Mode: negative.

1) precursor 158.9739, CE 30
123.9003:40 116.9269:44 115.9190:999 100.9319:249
Reads as inorganic or metal-containing ion. Elutes at 1.5 min.

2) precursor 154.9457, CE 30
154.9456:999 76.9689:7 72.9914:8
Reads as inorganic or metal-containing ion. This scan alone may not settle the call. Elutes at 1.5 min.

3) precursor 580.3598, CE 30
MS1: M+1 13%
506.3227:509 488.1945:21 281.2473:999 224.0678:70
Tentatively the lipid LPC 18:1 (C26H52NO7P, [M+CH3COO]-). Elutes at 1.5 min.

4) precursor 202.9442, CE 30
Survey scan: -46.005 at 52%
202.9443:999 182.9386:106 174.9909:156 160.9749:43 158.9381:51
Reads as inorganic or metal-containing ion. Elutes at 1.5 min.

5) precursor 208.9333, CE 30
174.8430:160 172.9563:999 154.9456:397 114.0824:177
Precursor loses HCl to 172.9563. Likely formula C7H5Cl3O ([M-H]-, ion C7H4Cl3O-). Elutes at 1.5 min.

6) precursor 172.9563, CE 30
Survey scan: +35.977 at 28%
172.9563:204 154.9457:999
Precursor loses H2O to 154.9457. Tentative composition C7H3Cl2O-. May be an in-source fragment. Elutes at 1.5 min.

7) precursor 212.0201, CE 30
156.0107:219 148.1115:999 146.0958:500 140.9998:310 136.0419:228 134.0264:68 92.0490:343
No confident formula. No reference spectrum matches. The spectrum may be mixed. Elutes at 1.5 min.

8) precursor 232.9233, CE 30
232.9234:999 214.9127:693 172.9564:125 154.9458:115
Reads as inorganic or metal-containing ion. Elutes at 1.6 min.

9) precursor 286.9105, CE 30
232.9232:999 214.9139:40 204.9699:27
Reads as metal adduct ion. Elutes at 1.6 min.

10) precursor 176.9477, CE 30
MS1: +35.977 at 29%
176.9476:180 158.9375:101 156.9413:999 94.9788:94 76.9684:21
Precursor loses H2O to 158.9375, HF to 156.9413. No confident formula. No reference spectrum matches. Elutes at 1.6 min.

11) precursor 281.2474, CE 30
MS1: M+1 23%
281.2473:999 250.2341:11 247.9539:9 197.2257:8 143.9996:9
Composition C18H33O2-; not identified further. Elutes at 1.6 min.

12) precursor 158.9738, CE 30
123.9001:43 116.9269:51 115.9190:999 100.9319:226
Reads as inorganic or metal-containing ion. Elutes at 1.6 min.

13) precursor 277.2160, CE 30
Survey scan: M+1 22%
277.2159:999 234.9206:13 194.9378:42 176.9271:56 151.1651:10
Composition C18H29O2-; not identified further. This scan alone may not settle the call. Elutes at 1.6 min.

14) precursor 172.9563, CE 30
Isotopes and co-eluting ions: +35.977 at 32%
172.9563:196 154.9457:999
Precursor loses H2O to 154.9457. Tentative composition C7H3Cl2O-. May be an in-source fragment. Elutes at 1.6 min.

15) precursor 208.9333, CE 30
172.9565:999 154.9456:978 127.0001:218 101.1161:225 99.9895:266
Precursor loses HCl to 172.9565. Composition C7H4Cl3O-; not identified further. This scan alone may not settle the call. Elutes at 1.6 min.

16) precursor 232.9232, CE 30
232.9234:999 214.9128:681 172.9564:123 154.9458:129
Reads as inorganic or metal-containing ion. Elutes at 1.6 min.

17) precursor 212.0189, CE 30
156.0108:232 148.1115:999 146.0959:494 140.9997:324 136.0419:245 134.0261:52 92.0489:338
No confident formula. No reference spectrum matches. The spectrum may be mixed. Elutes at 1.6 min.

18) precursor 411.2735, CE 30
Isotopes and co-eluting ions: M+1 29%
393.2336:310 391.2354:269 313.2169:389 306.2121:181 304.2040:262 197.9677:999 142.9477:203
Composition C23H39O6-; not identified further. This scan alone may not settle the call. Some main peaks are unassigned, so the spectrum may be mixed. Elutes at 1.6 min.

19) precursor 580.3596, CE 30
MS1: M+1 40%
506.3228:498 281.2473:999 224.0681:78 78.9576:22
Fragment formulas: 506.3228 C25H49NO7P-, 281.2473 C18H33O2-, 224.0681 C7H15NO5P-. Tentatively the lipid LPC 18:1 (C26H52NO7P, [M+CH3COO]-). Elutes at 1.6 min.

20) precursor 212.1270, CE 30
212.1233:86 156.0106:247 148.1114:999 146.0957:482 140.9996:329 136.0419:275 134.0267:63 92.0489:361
Precursor loses CH2O2 + H2O to 148.1114. No confident formula. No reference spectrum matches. The spectrum may be mixed. Elutes at 1.6 min.

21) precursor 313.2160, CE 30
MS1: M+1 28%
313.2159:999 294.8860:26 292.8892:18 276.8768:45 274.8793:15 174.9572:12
Tentative composition C21H29O2-. This scan alone may not settle the call. Elutes at 1.6 min.

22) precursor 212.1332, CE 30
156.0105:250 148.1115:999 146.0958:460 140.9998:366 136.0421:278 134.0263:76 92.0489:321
No confident formula. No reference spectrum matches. The spectrum may be mixed. Elutes at 1.6 min.

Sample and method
Organism or sample type: Homo sapiens
Acquired on: Thermo Q Exactive Plus Orbitrap
Study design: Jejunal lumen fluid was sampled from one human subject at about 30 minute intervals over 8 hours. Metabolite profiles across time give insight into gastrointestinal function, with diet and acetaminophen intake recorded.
Material: jejunum lumen supernatant
Time: time point 9
Method: CSH, negative mode
Sample metadata: factor: Time point 9
Title: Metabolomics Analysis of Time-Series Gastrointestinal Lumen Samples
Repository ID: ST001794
